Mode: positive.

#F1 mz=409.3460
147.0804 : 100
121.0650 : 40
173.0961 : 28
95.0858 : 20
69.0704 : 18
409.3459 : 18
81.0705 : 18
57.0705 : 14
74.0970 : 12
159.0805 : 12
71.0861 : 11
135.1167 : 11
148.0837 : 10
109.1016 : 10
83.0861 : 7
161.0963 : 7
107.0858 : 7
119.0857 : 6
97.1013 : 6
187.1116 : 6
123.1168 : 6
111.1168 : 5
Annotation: Tentative composition C29H45O+. Confidence 0.74. Observed at 726 s.
Assigned peaks: 57.0705: C4H9+ | 69.0704: C5H9+ | 71.0861: C5H11+ | 81.0705: C6H9+ | 83.0861: C6H11+ | 95.0858: C7H11+ | 97.1013: C7H13+ | 107.0858: C8H11+ | 109.1016: C8H13+ | 111.1168: C8H15+ | 119.0857: C9H11+ | 121.0650: C8H9O+ | 123.1168: C9H15+ | 135.1167: C10H15+ | 147.0804: C10H11O+ | 159.0805: C11H11O+ | 161.0963: C11H13O+ | 173.0961: C12H13O+ | 187.1116: C13H15O+ | 409.3459: C29H45O+ (precursor)

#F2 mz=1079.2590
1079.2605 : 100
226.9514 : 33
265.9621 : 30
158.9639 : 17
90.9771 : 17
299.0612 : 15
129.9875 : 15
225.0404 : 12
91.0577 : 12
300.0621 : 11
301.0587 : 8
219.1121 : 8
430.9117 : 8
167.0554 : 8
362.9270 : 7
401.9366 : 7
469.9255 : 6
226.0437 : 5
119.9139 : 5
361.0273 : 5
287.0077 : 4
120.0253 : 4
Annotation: No annotation. Observed at 715 s.

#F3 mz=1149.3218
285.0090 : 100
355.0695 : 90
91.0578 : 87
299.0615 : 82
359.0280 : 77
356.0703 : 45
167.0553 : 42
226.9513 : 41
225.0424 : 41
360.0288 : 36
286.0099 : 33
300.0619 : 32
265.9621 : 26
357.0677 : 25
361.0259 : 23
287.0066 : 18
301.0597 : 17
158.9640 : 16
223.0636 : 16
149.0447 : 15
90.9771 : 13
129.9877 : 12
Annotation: Likely siloxane background ion. Confidence 0.95. Observed at 723 s.

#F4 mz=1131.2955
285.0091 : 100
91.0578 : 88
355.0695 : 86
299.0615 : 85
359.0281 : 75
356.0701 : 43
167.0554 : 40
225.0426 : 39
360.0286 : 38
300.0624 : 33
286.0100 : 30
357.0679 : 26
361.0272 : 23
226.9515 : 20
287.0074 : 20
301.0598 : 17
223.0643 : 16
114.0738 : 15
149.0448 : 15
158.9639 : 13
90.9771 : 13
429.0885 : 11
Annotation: Likely siloxane background ion. Confidence 0.95. Observed at 739 s.

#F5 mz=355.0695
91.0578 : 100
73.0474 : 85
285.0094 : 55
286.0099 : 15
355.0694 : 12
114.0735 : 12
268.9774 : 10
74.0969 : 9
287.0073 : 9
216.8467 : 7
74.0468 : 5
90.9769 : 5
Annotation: Likely siloxane background ion. Confidence 0.95. Observed at 758 s.

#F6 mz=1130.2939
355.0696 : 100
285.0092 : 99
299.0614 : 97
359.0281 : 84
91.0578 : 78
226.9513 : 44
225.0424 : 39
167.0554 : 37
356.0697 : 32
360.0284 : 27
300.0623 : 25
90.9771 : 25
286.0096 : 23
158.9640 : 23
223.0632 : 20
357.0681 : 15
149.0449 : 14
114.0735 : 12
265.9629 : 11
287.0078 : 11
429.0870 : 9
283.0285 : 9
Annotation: Likely siloxane background ion. Confidence 0.95. Observed at 776 s.

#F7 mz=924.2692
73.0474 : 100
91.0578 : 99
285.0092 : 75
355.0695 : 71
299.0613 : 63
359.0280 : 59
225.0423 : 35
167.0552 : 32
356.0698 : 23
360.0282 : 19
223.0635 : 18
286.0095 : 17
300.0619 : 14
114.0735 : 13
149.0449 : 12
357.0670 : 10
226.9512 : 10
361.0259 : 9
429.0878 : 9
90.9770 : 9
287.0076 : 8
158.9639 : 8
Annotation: Likely siloxane background ion. Confidence 0.95. Observed at 752 s.

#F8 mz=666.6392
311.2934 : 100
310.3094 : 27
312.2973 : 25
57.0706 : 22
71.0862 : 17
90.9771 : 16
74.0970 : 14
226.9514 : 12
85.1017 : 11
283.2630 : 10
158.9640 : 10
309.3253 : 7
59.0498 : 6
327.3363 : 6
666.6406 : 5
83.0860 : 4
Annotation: C42H84NO4+; most likely C42H84NO4 as [M]+. No structure assigned. Observed at 775 s.

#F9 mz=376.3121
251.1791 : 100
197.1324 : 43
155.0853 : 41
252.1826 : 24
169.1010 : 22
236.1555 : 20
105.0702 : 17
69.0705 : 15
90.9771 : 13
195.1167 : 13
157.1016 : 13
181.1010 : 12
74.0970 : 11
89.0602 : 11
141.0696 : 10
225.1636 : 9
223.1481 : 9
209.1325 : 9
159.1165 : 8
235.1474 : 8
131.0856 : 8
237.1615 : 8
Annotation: Low-mass fragments fit 157.1016 C12H13+, 131.0856 C10H11+, 105.0702 C8H9+, 89.0602 C4H9O2+, 74.0970 C4H12N+, 69.0705 C5H9+. Observed at 805 s.

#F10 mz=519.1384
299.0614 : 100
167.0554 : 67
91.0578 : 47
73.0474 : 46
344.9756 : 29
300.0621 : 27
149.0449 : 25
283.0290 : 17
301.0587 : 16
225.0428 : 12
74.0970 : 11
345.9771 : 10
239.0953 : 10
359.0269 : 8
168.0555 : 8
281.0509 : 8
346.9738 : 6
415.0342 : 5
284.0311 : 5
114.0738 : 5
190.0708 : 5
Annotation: Likely siloxane background ion. Confidence 0.95. Observed at 705 s.

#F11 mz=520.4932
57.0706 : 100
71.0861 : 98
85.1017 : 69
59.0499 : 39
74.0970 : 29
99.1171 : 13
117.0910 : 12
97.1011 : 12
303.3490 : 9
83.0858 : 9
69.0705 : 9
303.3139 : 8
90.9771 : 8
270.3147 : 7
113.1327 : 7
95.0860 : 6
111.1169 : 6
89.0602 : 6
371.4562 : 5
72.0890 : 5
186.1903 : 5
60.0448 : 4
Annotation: Low-mass fragments fit 117.0910 C6H13O2+, 113.1327 C8H17+, 111.1169 C8H15+, 99.1171 C7H15+, 97.1011 C7H13+, 95.0860 C7H11+, 89.0602 C4H9O2+, 85.1017 C6H13+, 83.0858 C6H11+, 74.0970 C4H12N+, 71.0861 C5H11+, 69.0705 C5H9+. Observed at 754 s.

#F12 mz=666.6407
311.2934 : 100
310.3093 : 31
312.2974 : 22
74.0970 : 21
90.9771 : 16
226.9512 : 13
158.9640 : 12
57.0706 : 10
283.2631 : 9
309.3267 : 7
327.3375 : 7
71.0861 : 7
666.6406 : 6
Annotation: C42H84NO4+; most likely C42H84NO4 as [M]+. No structure assigned. Observed at 739 s.

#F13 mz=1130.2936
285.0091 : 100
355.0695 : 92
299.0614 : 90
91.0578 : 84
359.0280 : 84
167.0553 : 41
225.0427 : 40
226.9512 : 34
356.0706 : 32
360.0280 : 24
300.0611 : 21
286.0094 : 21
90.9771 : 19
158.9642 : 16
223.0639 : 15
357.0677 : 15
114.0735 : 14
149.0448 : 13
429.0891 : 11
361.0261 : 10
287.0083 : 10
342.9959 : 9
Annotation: Likely siloxane background ion. Confidence 0.95. Observed at 752 s.

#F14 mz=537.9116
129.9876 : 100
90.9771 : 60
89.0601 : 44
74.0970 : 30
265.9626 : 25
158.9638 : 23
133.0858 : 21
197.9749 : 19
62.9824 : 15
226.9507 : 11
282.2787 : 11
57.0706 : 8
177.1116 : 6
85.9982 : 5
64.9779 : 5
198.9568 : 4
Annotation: Likely inorganic or metal-containing ion. Confidence 0.80. Observed at 750 s.

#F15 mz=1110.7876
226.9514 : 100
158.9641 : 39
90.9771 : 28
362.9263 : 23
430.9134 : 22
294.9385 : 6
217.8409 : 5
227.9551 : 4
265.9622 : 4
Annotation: Probably not a sample metabolite as such: salt cluster ion, C16H12O28F6Na15+. Confidence 0.89. Observed at 712 s.

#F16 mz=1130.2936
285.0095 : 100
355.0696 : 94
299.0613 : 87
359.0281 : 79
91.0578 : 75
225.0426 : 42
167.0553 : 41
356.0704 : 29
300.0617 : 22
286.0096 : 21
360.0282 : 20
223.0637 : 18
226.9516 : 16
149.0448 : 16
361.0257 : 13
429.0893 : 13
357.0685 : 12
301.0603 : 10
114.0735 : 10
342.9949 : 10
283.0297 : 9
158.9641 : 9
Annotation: Likely siloxane background ion. Confidence 0.95. Observed at 705 s.

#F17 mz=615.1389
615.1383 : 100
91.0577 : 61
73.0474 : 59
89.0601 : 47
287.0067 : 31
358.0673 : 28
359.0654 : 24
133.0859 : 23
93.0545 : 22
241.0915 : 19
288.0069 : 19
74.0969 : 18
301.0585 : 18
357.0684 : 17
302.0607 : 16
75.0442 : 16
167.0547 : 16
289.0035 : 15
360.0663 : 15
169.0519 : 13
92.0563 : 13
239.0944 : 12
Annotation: Low-mass fragments fit 133.0859 C6H13O3+, 93.0545 C3H9O3+, 89.0601 C4H9O2+, 75.0442 C3H7O2+, 74.0969 C4H12N+. Possible markers: 133.0859 (polyethylene glycol unit), 89.0601 (polyethylene glycol unit). Observed at 758 s.

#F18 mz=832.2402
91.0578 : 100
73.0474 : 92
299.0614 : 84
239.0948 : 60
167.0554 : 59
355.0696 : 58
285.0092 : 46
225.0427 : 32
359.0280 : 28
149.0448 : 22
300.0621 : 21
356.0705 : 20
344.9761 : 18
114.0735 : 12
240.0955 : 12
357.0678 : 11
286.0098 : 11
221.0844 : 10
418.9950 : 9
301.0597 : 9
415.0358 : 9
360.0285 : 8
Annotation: Likely siloxane background ion. Confidence 0.95. Observed at 747 s.

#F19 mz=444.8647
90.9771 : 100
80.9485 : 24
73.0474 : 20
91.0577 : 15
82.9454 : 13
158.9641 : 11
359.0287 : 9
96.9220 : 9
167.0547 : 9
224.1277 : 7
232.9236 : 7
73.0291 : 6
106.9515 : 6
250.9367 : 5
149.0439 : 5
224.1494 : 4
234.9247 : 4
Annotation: Likely inorganic or metal-containing ion. Confidence 0.65. Observed at 817 s.

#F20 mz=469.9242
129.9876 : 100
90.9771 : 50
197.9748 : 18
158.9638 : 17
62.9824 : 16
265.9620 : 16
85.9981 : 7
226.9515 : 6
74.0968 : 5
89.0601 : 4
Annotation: Likely inorganic or metal-containing ion. Confidence 0.80. Observed at 759 s.

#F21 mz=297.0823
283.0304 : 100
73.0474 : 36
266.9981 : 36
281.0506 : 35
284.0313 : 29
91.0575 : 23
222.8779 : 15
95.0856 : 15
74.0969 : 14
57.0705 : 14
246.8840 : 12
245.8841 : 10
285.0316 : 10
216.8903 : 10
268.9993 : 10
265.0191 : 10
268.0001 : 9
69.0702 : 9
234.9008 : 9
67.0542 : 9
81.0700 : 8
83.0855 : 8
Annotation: Low-mass fragments fit 95.0856 C7H11+, 83.0855 C6H11+, 81.0700 C6H9+, 74.0969 C4H12N+, 69.0702 C5H9+, 67.0542 C5H7+, 57.0705 C4H9+. Observed at 852 s.

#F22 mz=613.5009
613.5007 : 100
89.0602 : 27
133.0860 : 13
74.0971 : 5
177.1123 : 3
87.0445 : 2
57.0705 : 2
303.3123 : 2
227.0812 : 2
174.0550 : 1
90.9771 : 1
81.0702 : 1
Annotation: Low-mass fragments fit 133.0860 C6H13O3+, 89.0602 C4H9O2+, 87.0445 C4H7O2+, 57.0705 C4H9+. Possible markers: 133.0860 (polyethylene glycol unit), 89.0602 (polyethylene glycol unit). Observed at 742 s.

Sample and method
Source given for the study: environmental samples
Instrument: Q Exactive HF
Preparation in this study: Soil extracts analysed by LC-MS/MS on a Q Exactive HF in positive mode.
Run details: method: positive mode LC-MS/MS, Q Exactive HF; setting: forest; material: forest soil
Study: Tuebingen Forest Soil Meta-Metabolome
